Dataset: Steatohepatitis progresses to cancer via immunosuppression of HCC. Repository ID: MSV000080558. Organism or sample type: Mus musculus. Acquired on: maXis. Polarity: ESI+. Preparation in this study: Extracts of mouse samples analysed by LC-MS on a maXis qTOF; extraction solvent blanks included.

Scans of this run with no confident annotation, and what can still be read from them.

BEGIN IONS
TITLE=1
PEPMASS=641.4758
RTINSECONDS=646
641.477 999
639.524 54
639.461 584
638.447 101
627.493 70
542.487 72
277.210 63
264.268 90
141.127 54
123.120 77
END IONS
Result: Best ion formula, uncertain: C38H66NaO6+. Another ion of the same compound would help confirm this.

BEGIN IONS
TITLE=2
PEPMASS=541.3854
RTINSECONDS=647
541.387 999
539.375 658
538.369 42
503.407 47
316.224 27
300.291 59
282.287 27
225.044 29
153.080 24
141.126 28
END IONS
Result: Best ion formula, uncertain: C34H53O5+. A better scan would help confirm this.

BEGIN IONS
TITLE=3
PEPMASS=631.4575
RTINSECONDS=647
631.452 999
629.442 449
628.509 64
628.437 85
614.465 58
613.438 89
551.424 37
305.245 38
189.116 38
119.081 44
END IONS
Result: By mass alone: 119.081 C4H11N2O2+. No formula scored well. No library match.

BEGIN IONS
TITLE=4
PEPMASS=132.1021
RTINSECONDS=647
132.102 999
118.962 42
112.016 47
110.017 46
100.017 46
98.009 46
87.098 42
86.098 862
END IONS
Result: The ion is C6H14NO2+. A better scan would help confirm this.

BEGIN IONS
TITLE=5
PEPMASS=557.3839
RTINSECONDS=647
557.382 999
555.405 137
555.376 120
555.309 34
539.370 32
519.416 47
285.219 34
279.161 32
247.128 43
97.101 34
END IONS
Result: Best ion formula, uncertain: C34H53O6+.

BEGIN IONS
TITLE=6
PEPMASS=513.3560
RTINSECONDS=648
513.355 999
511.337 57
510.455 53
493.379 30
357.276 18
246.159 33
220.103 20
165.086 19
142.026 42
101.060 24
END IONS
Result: Best ion formula, uncertain: C30H50NaO5+. A better scan would help confirm this.

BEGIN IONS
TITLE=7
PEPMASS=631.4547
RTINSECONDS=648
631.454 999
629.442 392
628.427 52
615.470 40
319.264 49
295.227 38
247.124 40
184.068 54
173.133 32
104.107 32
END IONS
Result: Best ion formula, uncertain: C38H63O7+. A better scan would help confirm this.

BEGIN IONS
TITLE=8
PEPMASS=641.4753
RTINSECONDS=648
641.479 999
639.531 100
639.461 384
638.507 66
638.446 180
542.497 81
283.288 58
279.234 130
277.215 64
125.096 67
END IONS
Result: The ion is C38H66NaO6+. Another ion of the same compound would help confirm this.

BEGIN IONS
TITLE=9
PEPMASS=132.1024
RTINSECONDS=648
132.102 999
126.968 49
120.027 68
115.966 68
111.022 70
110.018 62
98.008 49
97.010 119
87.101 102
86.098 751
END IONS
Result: The ion is C6H14NO2+. A better scan would help confirm this.

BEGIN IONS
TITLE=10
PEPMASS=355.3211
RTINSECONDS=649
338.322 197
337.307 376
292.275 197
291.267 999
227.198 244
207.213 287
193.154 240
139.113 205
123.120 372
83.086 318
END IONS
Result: The ion is C22H43O3+.

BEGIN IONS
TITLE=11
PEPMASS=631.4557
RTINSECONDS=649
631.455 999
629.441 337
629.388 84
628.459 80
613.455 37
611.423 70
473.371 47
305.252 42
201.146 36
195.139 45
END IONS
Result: Best ion formula, uncertain: C38H63O7+. A better scan would help confirm this.

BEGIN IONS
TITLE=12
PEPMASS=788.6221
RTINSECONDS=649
788.618 347 C44H87NO8P+ precursor
786.606 26
786.566 23
785.566 29
785.526 30
185.076 58
184.073 999 C5H15NO4P+
184.039 21
166.061 23
124.999 43 C2H6O4P+
END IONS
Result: Likely the lipid PC 36:1 (C44H86NO8P, [M+H]+).

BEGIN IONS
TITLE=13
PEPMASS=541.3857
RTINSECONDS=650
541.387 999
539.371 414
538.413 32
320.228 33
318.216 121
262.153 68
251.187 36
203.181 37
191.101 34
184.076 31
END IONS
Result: Best ion formula, uncertain: C34H53O5+. A better scan would help confirm this.

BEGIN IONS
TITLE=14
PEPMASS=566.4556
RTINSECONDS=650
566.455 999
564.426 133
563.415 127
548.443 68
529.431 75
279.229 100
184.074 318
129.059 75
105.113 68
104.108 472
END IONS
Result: Best ion formula, uncertain: C30H65NO6P+.

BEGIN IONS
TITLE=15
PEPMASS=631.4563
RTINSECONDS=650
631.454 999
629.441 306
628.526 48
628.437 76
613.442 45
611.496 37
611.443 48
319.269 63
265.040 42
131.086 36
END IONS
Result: Best ion formula, uncertain: C38H63O7+.
